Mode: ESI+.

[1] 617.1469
large [> 40 %] | 617.1476 [C27H30NaO15+ precursor], 599.1367 [C27H28NaO14+]
medium [10–40 %] | 581.1258, 527.1166, 509.1056 [C24H22NaO11+], 497.1052 [C23H22NaO11+], 479.0944 [C23H20NaO10+]
small [≤ 10 %] | 563.1136, 521.1041, 503.0968, 491.0940, 461.0801, 437.0811
Call: Likely Vicenin 2, O=c1cc(-c2ccc(O)cc2)oc2c(C3OC(CO)C(O)C(O)C3O)c(O)c(C3OC(CO)C(O)C(O)C3O)c(O)c12 (C27H30O15, [M+Na]+). Likely class: Flavonoids. (p = 0.83). RT 3.1 min.
Ranked candidates for C27H30O15 [M+Na]+: Vicenin 2, O=c1cc(-c2ccc(O)cc2)oc2c(C3OC(CO)C(O)C(O)C3O)c(O)c(C3OC(CO)C(O)C(O)C3O)c(O)c12: 0.83 | O=c1c(-c2ccc(O)cc2)coc2c(C3OC(CO)C(O)C(O)C3O)c(O)c(C3OC(CO)C(O)C(O)C3O)c(O)c12: 0.04 | none of these: 0.13

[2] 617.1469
large [> 40 %] | 617.1475 [C27H30NaO15+ precursor], 599.1373 [C27H28NaO14+]
medium [10–40 %] | 581.1270, 563.1154, 527.1161, 509.1053 [C24H22NaO11+], 497.1047 [C23H22NaO11+], 479.0947 [C23H20NaO10+]
small [≤ 10 %] | 521.1050, 491.0943, 461.0823, 449.0826, 437.0836 [C21H18NaO9+], 407.0745 [C20H16NaO8+], 377.0633
Call: Likely Vicenin 2, O=c1cc(-c2ccc(O)cc2)oc2c(C3OC(CO)C(O)C(O)C3O)c(O)c(C3OC(CO)C(O)C(O)C3O)c(O)c12 (C27H30O15, [M+Na]+). (p = 0.83). RT 3.3 min.
Ranked candidates for C27H30O15 [M+Na]+: Vicenin 2, O=c1cc(-c2ccc(O)cc2)oc2c(C3OC(CO)C(O)C(O)C3O)c(O)c(C3OC(CO)C(O)C(O)C3O)c(O)c12: 0.83 | O=c1c(-c2ccc(O)cc2)coc2c(C3OC(CO)C(O)C(O)C3O)c(O)c(C3OC(CO)C(O)C(O)C3O)c(O)c12: 0.04 | none of these: 0.13

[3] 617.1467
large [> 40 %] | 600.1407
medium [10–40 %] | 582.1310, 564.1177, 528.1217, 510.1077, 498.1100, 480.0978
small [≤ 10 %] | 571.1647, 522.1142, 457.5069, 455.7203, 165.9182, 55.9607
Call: Ion formula C27H30NaO15+; adduct and structure open. A better scan would help confirm this. RT 3.1 min.

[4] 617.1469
large [> 40 %] | 617.1476 [C27H30NaO15+ precursor], 599.1371 [C27H28NaO14+]
medium [10–40 %] | 581.1263, 563.1148, 527.1160 [C24H24NaO12+], 509.1060, 497.1055 [C23H22NaO11+], 479.0950 [C23H20NaO10+]
small [≤ 10 %] | 545.1060, 521.1046, 491.0949, 461.0854 [C25H17O9+], 437.0835, 407.0741 [C20H16NaO8+]
Call: Likely Vicenin 2, O=c1cc(-c2ccc(O)cc2)oc2c(C3OC(CO)C(O)C(O)C3O)c(O)c(C3OC(CO)C(O)C(O)C3O)c(O)c12 (C27H30O15, [M+Na]+). (p = 0.83). RT 3.3 min.
Ranked candidates for C27H30O15 [M+Na]+: Vicenin 2, O=c1cc(-c2ccc(O)cc2)oc2c(C3OC(CO)C(O)C(O)C3O)c(O)c(C3OC(CO)C(O)C(O)C3O)c(O)c12: 0.83 | O=c1c(-c2ccc(O)cc2)coc2c(C3OC(CO)C(O)C(O)C3O)c(O)c(C3OC(CO)C(O)C(O)C3O)c(O)c12: 0.04 | none of these: 0.13

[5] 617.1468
large [> 40 %] | 617.1473 [C27H30NaO15+ precursor], 599.1370 [C27H28NaO14+]
medium [10–40 %] | 581.1269, 563.1166, 527.1140 [C24H24NaO12+], 509.1049 [C24H22NaO11+], 497.1049 [C23H22NaO11+], 479.0952
small [≤ 10 %] | 545.1026, 521.1073, 491.0935, 467.0931, 461.0811, 437.0854 [C21H18NaO9+], 407.0744, 377.0633
Call: Likely Vicenin 2, O=c1cc(-c2ccc(O)cc2)oc2c(C3OC(CO)C(O)C(O)C3O)c(O)c(C3OC(CO)C(O)C(O)C3O)c(O)c12 (C27H30O15, [M+Na]+). (p = 0.83). RT 3.1 min.
Ranked candidates for C27H30O15 [M+Na]+: Vicenin 2, O=c1cc(-c2ccc(O)cc2)oc2c(C3OC(CO)C(O)C(O)C3O)c(O)c(C3OC(CO)C(O)C(O)C3O)c(O)c12: 0.83 | O=c1c(-c2ccc(O)cc2)coc2c(C3OC(CO)C(O)C(O)C3O)c(O)c(C3OC(CO)C(O)C(O)C3O)c(O)c12: 0.04 | none of these: 0.13

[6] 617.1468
large [> 40 %] | 617.1470 [C27H30NaO15+ precursor], 599.1363 [C27H28NaO14+]
medium [10–40 %] | 581.1259, 563.1182, 527.1161 [C24H24NaO12+], 509.1042 [C24H22NaO11+], 497.1057, 479.0948 [C23H20NaO10+]
small [≤ 10 %] | 521.1075, 491.0952, 461.0844, 407.0733
Call: Likely Vicenin 2, O=c1cc(-c2ccc(O)cc2)oc2c(C3OC(CO)C(O)C(O)C3O)c(O)c(C3OC(CO)C(O)C(O)C3O)c(O)c12 (C27H30O15, [M+Na]+). Likely class: Flavonoids. (p = 0.83). RT 3.1 min.
Ranked candidates for C27H30O15 [M+Na]+: Vicenin 2, O=c1cc(-c2ccc(O)cc2)oc2c(C3OC(CO)C(O)C(O)C3O)c(O)c(C3OC(CO)C(O)C(O)C3O)c(O)c12: 0.83 | O=c1c(-c2ccc(O)cc2)coc2c(C3OC(CO)C(O)C(O)C3O)c(O)c(C3OC(CO)C(O)C(O)C3O)c(O)c12: 0.04 | none of these: 0.13

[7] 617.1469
large [> 40 %] | 617.1468 [C27H30NaO15+ precursor], 599.1376 [C27H28NaO14+]
medium [10–40 %] | 581.1260, 563.1139, 527.1156 [C24H24NaO12+], 509.1032, 497.1059, 479.0933 [C23H20NaO10+]
small [≤ 10 %] | 521.1039, 491.0962, 467.0910, 461.0814, 404.2639, 377.0639 [C19H14NaO7+], 82.9131
Call: Likely Vicenin 2, O=c1cc(-c2ccc(O)cc2)oc2c(C3OC(CO)C(O)C(O)C3O)c(O)c(C3OC(CO)C(O)C(O)C3O)c(O)c12 (C27H30O15, [M+Na]+). (p = 0.83). RT 3.0 min.
Ranked candidates for C27H30O15 [M+Na]+: Vicenin 2, O=c1cc(-c2ccc(O)cc2)oc2c(C3OC(CO)C(O)C(O)C3O)c(O)c(C3OC(CO)C(O)C(O)C3O)c(O)c12: 0.83 | O=c1c(-c2ccc(O)cc2)coc2c(C3OC(CO)C(O)C(O)C3O)c(O)c(C3OC(CO)C(O)C(O)C3O)c(O)c12: 0.04 | none of these: 0.13

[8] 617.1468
large [> 40 %] | 617.1474 [C27H30NaO15+ precursor], 599.1372 [C27H28NaO14+]
medium [10–40 %] | 581.1263, 563.1142, 527.1150 [C24H24NaO12+], 509.1056 [C24H22NaO11+], 497.1053 [C23H22NaO11+], 479.0948 [C23H20NaO10+]
small [≤ 10 %] | 545.1027, 521.1057, 491.0919, 461.0842, 437.0828 [C21H18NaO9+], 431.0733, 407.0747
Call: Likely Vicenin 2, O=c1cc(-c2ccc(O)cc2)oc2c(C3OC(CO)C(O)C(O)C3O)c(O)c(C3OC(CO)C(O)C(O)C3O)c(O)c12 (C27H30O15, [M+Na]+). (p = 0.83). RT 3.2 min.
Ranked candidates for C27H30O15 [M+Na]+: Vicenin 2, O=c1cc(-c2ccc(O)cc2)oc2c(C3OC(CO)C(O)C(O)C3O)c(O)c(C3OC(CO)C(O)C(O)C3O)c(O)c12: 0.83 | O=c1c(-c2ccc(O)cc2)coc2c(C3OC(CO)C(O)C(O)C3O)c(O)c(C3OC(CO)C(O)C(O)C3O)c(O)c12: 0.04 | none of these: 0.13

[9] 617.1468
large [> 40 %] | 617.1481 [C27H30NaO15+ precursor], 599.1373 [C27H28NaO14+]
medium [10–40 %] | 581.1279, 527.1167, 509.1061, 497.1073, 479.0941 [C23H20NaO10+]
small [≤ 10 %] | 563.1149, 491.0927, 461.0832, 407.0741, 377.4319
Call: Likely Vicenin 2, O=c1cc(-c2ccc(O)cc2)oc2c(C3OC(CO)C(O)C(O)C3O)c(O)c(C3OC(CO)C(O)C(O)C3O)c(O)c12 (C27H30O15, [M+Na]+). Likely class: Flavonoids. (p = 0.83). RT 3.0 min.
Ranked candidates for C27H30O15 [M+Na]+: Vicenin 2, O=c1cc(-c2ccc(O)cc2)oc2c(C3OC(CO)C(O)C(O)C3O)c(O)c(C3OC(CO)C(O)C(O)C3O)c(O)c12: 0.83 | O=c1c(-c2ccc(O)cc2)coc2c(C3OC(CO)C(O)C(O)C3O)c(O)c(C3OC(CO)C(O)C(O)C3O)c(O)c12: 0.04 | none of these: 0.13

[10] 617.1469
large [> 40 %] | 617.1469 [C27H30NaO15+ precursor], 599.1367 [C27H28NaO14+]
medium [10–40 %] | 581.1270, 563.1097, 527.1160 [C24H24NaO12+], 509.1059, 497.1060, 479.0937 [C23H20NaO10+]
small [≤ 10 %] | 551.1157, 521.1054, 491.0933, 461.0828, 449.0843 [C22H18NaO9+], 437.0851 [C21H18NaO9+], 407.0711
Call: Likely Vicenin 2, O=c1cc(-c2ccc(O)cc2)oc2c(C3OC(CO)C(O)C(O)C3O)c(O)c(C3OC(CO)C(O)C(O)C3O)c(O)c12 (C27H30O15, [M+Na]+). (p = 0.83). RT 3.0 min.
Ranked candidates for C27H30O15 [M+Na]+: Vicenin 2, O=c1cc(-c2ccc(O)cc2)oc2c(C3OC(CO)C(O)C(O)C3O)c(O)c(C3OC(CO)C(O)C(O)C3O)c(O)c12: 0.83 | O=c1c(-c2ccc(O)cc2)coc2c(C3OC(CO)C(O)C(O)C3O)c(O)c(C3OC(CO)C(O)C(O)C3O)c(O)c12: 0.04 | none of these: 0.13

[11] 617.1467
large [> 40 %] | 617.1476 [C27H30NaO15+ precursor], 599.1369 [C27H28NaO14+]
medium [10–40 %] | 581.1249, 527.1170, 509.1049 [C24H22NaO11+], 497.1051 [C23H22NaO11+], 479.0969
small [≤ 10 %] | 563.1160, 491.0937, 467.0971, 437.0877, 407.0743 [C20H16NaO8+], 377.0638
Call: Likely Vicenin 2, O=c1cc(-c2ccc(O)cc2)oc2c(C3OC(CO)C(O)C(O)C3O)c(O)c(C3OC(CO)C(O)C(O)C3O)c(O)c12 (C27H30O15, [M+Na]+). (p = 0.83). RT 3.0 min.
Ranked candidates for C27H30O15 [M+Na]+: Vicenin 2, O=c1cc(-c2ccc(O)cc2)oc2c(C3OC(CO)C(O)C(O)C3O)c(O)c(C3OC(CO)C(O)C(O)C3O)c(O)c12: 0.83 | O=c1c(-c2ccc(O)cc2)coc2c(C3OC(CO)C(O)C(O)C3O)c(O)c(C3OC(CO)C(O)C(O)C3O)c(O)c12: 0.04 | none of these: 0.13

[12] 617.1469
large [> 40 %] | 617.1478 [C27H30NaO15+ precursor], 599.1375 [C27H28NaO14+]
medium [10–40 %] | 581.1234, 563.1121, 527.1136, 509.1069, 497.1068, 479.0948 [C23H20NaO10+]
small [≤ 10 %] | 491.0966, 461.0828, 450.1044, 437.0833, 377.0627 [C19H14NaO7+], 342.6914, 183.1969, 153.1328, 82.9142
Call: Likely Vicenin 2, O=c1cc(-c2ccc(O)cc2)oc2c(C3OC(CO)C(O)C(O)C3O)c(O)c(C3OC(CO)C(O)C(O)C3O)c(O)c12 (C27H30O15, [M+Na]+). Likely class: Flavonoids. (p = 0.83). RT 3.0 min.
Ranked candidates for C27H30O15 [M+Na]+: Vicenin 2, O=c1cc(-c2ccc(O)cc2)oc2c(C3OC(CO)C(O)C(O)C3O)c(O)c(C3OC(CO)C(O)C(O)C3O)c(O)c12: 0.83 | O=c1c(-c2ccc(O)cc2)coc2c(C3OC(CO)C(O)C(O)C3O)c(O)c(C3OC(CO)C(O)C(O)C3O)c(O)c12: 0.04 | none of these: 0.13

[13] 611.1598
large [> 40 %] | 473.1071 [C23H21O11+], 455.0970, 443.0976 [C22H19O10+], 425.0867, 395.0759, 341.0654 [C18H13O7+]
medium [10–40 %] | 575.1387 [C27H27O14+], 557.1323, 539.1184 [C27H23O12+], 527.1204 [C26H23O12+], 515.1135, 497.1083 [C25H21O11+], 491.1162, 437.0869, 419.0755, 407.0757, 377.0667, 371.0761 [C19H15O8+], 365.0652, 353.0656 [C19H13O7+], 323.0553 [C18H11O6+], 311.0546 [C17H11O6+]
Call: Ion formula C27H31O16+; adduct and structure open. (p = 1.00). RT 3.1 min.

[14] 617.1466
large [> 40 %] | 617.1473 [C27H30NaO15+ precursor], 599.1367 [C27H28NaO14+]
medium [10–40 %] | 581.1262, 527.1137 [C24H24NaO12+], 509.1042 [C24H22NaO11+], 497.1053 [C23H22NaO11+], 479.0955
small [≤ 10 %] | 563.1151, 545.1063, 521.1043, 491.0965, 467.0928, 461.0829, 437.0826 [C21H18NaO9+], 407.0756 [C20H16NaO8+]
Call: Likely Vicenin 2, O=c1cc(-c2ccc(O)cc2)oc2c(C3OC(CO)C(O)C(O)C3O)c(O)c(C3OC(CO)C(O)C(O)C3O)c(O)c12 (C27H30O15, [M+Na]+). (p = 0.83). RT 3.1 min.
Ranked candidates for C27H30O15 [M+Na]+: Vicenin 2, O=c1cc(-c2ccc(O)cc2)oc2c(C3OC(CO)C(O)C(O)C3O)c(O)c(C3OC(CO)C(O)C(O)C3O)c(O)c12: 0.83 | O=c1c(-c2ccc(O)cc2)coc2c(C3OC(CO)C(O)C(O)C3O)c(O)c(C3OC(CO)C(O)C(O)C3O)c(O)c12: 0.04 | none of these: 0.13

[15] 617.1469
large [> 40 %] | 617.1477 [C27H30NaO15+ precursor], 599.1367 [C27H28NaO14+]
medium [10–40 %] | 581.1268, 563.1201, 527.1161, 509.1042 [C24H22NaO11+], 497.1052 [C23H22NaO11+], 479.0942 [C23H20NaO10+]
small [≤ 10 %] | 521.1073, 491.0951, 437.0830 [C21H18NaO9+], 407.0740
Call: Likely Vicenin 2, O=c1cc(-c2ccc(O)cc2)oc2c(C3OC(CO)C(O)C(O)C3O)c(O)c(C3OC(CO)C(O)C(O)C3O)c(O)c12 (C27H30O15, [M+Na]+). (p = 0.83). RT 3.2 min.
Ranked candidates for C27H30O15 [M+Na]+: Vicenin 2, O=c1cc(-c2ccc(O)cc2)oc2c(C3OC(CO)C(O)C(O)C3O)c(O)c(C3OC(CO)C(O)C(O)C3O)c(O)c12: 0.83 | O=c1c(-c2ccc(O)cc2)coc2c(C3OC(CO)C(O)C(O)C3O)c(O)c(C3OC(CO)C(O)C(O)C3O)c(O)c12: 0.04 | none of these: 0.13

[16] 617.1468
large [> 40 %] | 617.1475 [C27H30NaO15+ precursor], 599.1368 [C27H28NaO14+]
medium [10–40 %] | 581.1268, 563.1147, 527.1162, 509.1060, 497.1052 [C23H22NaO11+], 479.0948 [C23H20NaO10+]
small [≤ 10 %] | 521.1062, 491.0949, 461.0822, 449.0845, 437.0847 [C21H18NaO9+], 407.0767, 377.0631
Call: Likely Vicenin 2, O=c1cc(-c2ccc(O)cc2)oc2c(C3OC(CO)C(O)C(O)C3O)c(O)c(C3OC(CO)C(O)C(O)C3O)c(O)c12 (C27H30O15, [M+Na]+). (p = 0.83). RT 3.2 min.
Ranked candidates for C27H30O15 [M+Na]+: Vicenin 2, O=c1cc(-c2ccc(O)cc2)oc2c(C3OC(CO)C(O)C(O)C3O)c(O)c(C3OC(CO)C(O)C(O)C3O)c(O)c12: 0.83 | O=c1c(-c2ccc(O)cc2)coc2c(C3OC(CO)C(O)C(O)C3O)c(O)c(C3OC(CO)C(O)C(O)C3O)c(O)c12: 0.04 | none of these: 0.13

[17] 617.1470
large [> 40 %] | 617.1476 [C27H30NaO15+ precursor], 599.1368 [C27H28NaO14+]
medium [10–40 %] | 581.1257, 563.1137, 527.1164, 509.1050 [C24H22NaO11+], 497.1049 [C23H22NaO11+], 479.0944 [C23H20NaO10+]
small [≤ 10 %] | 521.1052, 491.0939, 437.0836 [C21H18NaO9+], 431.0750, 407.0740 [C20H16NaO8+]
Call: Likely Vicenin 2, O=c1cc(-c2ccc(O)cc2)oc2c(C3OC(CO)C(O)C(O)C3O)c(O)c(C3OC(CO)C(O)C(O)C3O)c(O)c12 (C27H30O15, [M+Na]+). (p = 0.83). RT 3.1 min.
Ranked candidates for C27H30O15 [M+Na]+: Vicenin 2, O=c1cc(-c2ccc(O)cc2)oc2c(C3OC(CO)C(O)C(O)C3O)c(O)c(C3OC(CO)C(O)C(O)C3O)c(O)c12: 0.83 | O=c1c(-c2ccc(O)cc2)coc2c(C3OC(CO)C(O)C(O)C3O)c(O)c(C3OC(CO)C(O)C(O)C3O)c(O)c12: 0.04 | none of these: 0.13

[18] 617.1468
large [> 40 %] | 617.1472 [C27H30NaO15+ precursor], 599.1371 [C27H28NaO14+]
medium [10–40 %] | 581.1269, 563.1193, 527.1160 [C24H24NaO12+], 509.1033 [C24H22NaO11+], 497.1063, 479.0944 [C23H20NaO10+]
small [≤ 10 %] | 539.1147, 521.1040, 491.0935, 461.0833, 449.0815, 437.0823, 407.0738 [C20H16NaO8+], 377.0626 [C19H14NaO7+]
Call: Likely Vicenin 2, O=c1cc(-c2ccc(O)cc2)oc2c(C3OC(CO)C(O)C(O)C3O)c(O)c(C3OC(CO)C(O)C(O)C3O)c(O)c12 (C27H30O15, [M+Na]+). (p = 0.83). RT 3.1 min.
Ranked candidates for C27H30O15 [M+Na]+: Vicenin 2, O=c1cc(-c2ccc(O)cc2)oc2c(C3OC(CO)C(O)C(O)C3O)c(O)c(C3OC(CO)C(O)C(O)C3O)c(O)c12: 0.83 | O=c1c(-c2ccc(O)cc2)coc2c(C3OC(CO)C(O)C(O)C3O)c(O)c(C3OC(CO)C(O)C(O)C3O)c(O)c12: 0.04 | none of these: 0.13

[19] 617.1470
large [> 40 %] | 617.1474 [C27H30NaO15+ precursor], 599.1367 [C27H28NaO14+]
medium [10–40 %] | 581.1264, 563.1169, 527.1169, 509.1048 [C24H22NaO11+], 497.1057, 479.0950 [C23H20NaO10+]
small [≤ 10 %] | 521.1052, 491.0964, 467.0932 [C22H20NaO10+], 461.0852, 449.0843, 437.0845, 431.0746, 407.0721, 377.0630 [C19H14NaO7+]
Call: Likely Vicenin 2, O=c1cc(-c2ccc(O)cc2)oc2c(C3OC(CO)C(O)C(O)C3O)c(O)c(C3OC(CO)C(O)C(O)C3O)c(O)c12 (C27H30O15, [M+Na]+). (p = 0.83). RT 3.2 min.
Ranked candidates for C27H30O15 [M+Na]+: Vicenin 2, O=c1cc(-c2ccc(O)cc2)oc2c(C3OC(CO)C(O)C(O)C3O)c(O)c(C3OC(CO)C(O)C(O)C3O)c(O)c12: 0.83 | O=c1c(-c2ccc(O)cc2)coc2c(C3OC(CO)C(O)C(O)C3O)c(O)c(C3OC(CO)C(O)C(O)C3O)c(O)c12: 0.04 | none of these: 0.13

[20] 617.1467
large [> 40 %] | 617.1482 [C27H30NaO15+ precursor], 599.1367 [C27H28NaO14+]
medium [10–40 %] | 581.1257, 527.1160 [C24H24NaO12+], 509.1058, 497.1060, 479.0947 [C23H20NaO10+]
small [≤ 10 %] | 581.2107, 563.1141, 521.1047, 491.0955, 467.0938, 437.0830, 431.0720, 407.0743 [C20H16NaO8+], 377.0627 [C19H14NaO7+]
Call: Likely Vicenin 2, O=c1cc(-c2ccc(O)cc2)oc2c(C3OC(CO)C(O)C(O)C3O)c(O)c(C3OC(CO)C(O)C(O)C3O)c(O)c12 (C27H30O15, [M+Na]+). (p = 0.83). RT 3.1 min.
Ranked candidates for C27H30O15 [M+Na]+: Vicenin 2, O=c1cc(-c2ccc(O)cc2)oc2c(C3OC(CO)C(O)C(O)C3O)c(O)c(C3OC(CO)C(O)C(O)C3O)c(O)c12: 0.83 | O=c1c(-c2ccc(O)cc2)coc2c(C3OC(CO)C(O)C(O)C3O)c(O)c(C3OC(CO)C(O)C(O)C3O)c(O)c12: 0.04 | none of these: 0.13

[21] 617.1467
large [> 40 %] | 617.1473 [C27H30NaO15+ precursor], 599.1366 [C27H28NaO14+]
medium [10–40 %] | 581.1265, 563.1151, 527.1157 [C24H24NaO12+], 509.1057, 497.1052 [C23H22NaO11+], 479.0946 [C23H20NaO10+]
small [≤ 10 %] | 521.1053, 491.0933, 461.0831, 437.0844, 407.0734 [C20H16NaO8+]
Call: Likely Vicenin 2, O=c1cc(-c2ccc(O)cc2)oc2c(C3OC(CO)C(O)C(O)C3O)c(O)c(C3OC(CO)C(O)C(O)C3O)c(O)c12 (C27H30O15, [M+Na]+). (p = 0.83). RT 3.2 min.
Ranked candidates for C27H30O15 [M+Na]+: Vicenin 2, O=c1cc(-c2ccc(O)cc2)oc2c(C3OC(CO)C(O)C(O)C3O)c(O)c(C3OC(CO)C(O)C(O)C3O)c(O)c12: 0.83 | O=c1c(-c2ccc(O)cc2)coc2c(C3OC(CO)C(O)C(O)C3O)c(O)c(C3OC(CO)C(O)C(O)C3O)c(O)c12: 0.04 | none of these: 0.13

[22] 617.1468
large [> 40 %] | 617.1474 [C27H30NaO15+ precursor], 599.1368 [C27H28NaO14+]
medium [10–40 %] | 581.1257, 563.1163, 527.1154 [C24H24NaO12+], 509.1043 [C24H22NaO11+], 497.1045 [C23H22NaO11+], 479.0945 [C23H20NaO10+]
small [≤ 10 %] | 521.1040, 491.0951, 449.0836, 407.0746
Call: Likely Vicenin 2, O=c1cc(-c2ccc(O)cc2)oc2c(C3OC(CO)C(O)C(O)C3O)c(O)c(C3OC(CO)C(O)C(O)C3O)c(O)c12 (C27H30O15, [M+Na]+). Likely class: Flavonoids. (p = 0.83). RT 3.1 min.
Ranked candidates for C27H30O15 [M+Na]+: Vicenin 2, O=c1cc(-c2ccc(O)cc2)oc2c(C3OC(CO)C(O)C(O)C3O)c(O)c(C3OC(CO)C(O)C(O)C3O)c(O)c12: 0.83 | O=c1c(-c2ccc(O)cc2)coc2c(C3OC(CO)C(O)C(O)C3O)c(O)c(C3OC(CO)C(O)C(O)C3O)c(O)c12: 0.04 | none of these: 0.13

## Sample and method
Source: Apios americana
Instrument: Orbitrap Fusion
Study design: Survey of n-butanol extracts of many plant species and tissues (leaf, stem, flower) collected from a botanical garden, analysed by LC-MS/MS for plant peptides and metabolites. Each species and tissue is mostly a single extract, so the design does not support matched comparisons.
Setting: botanical garden, adult live plants
Dataset: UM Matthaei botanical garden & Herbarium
